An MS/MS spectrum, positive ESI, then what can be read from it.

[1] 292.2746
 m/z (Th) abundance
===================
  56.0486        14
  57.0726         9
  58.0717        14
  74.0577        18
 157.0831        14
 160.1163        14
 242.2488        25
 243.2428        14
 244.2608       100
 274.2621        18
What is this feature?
Tentative composition C16H36NO3+. What was isolated is the M+2 isotope of that ion. Elutes at 1.6 min.

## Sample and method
Source: Homo sapiens
Acquired on: ABI Sciex 6600 TripleTOF
This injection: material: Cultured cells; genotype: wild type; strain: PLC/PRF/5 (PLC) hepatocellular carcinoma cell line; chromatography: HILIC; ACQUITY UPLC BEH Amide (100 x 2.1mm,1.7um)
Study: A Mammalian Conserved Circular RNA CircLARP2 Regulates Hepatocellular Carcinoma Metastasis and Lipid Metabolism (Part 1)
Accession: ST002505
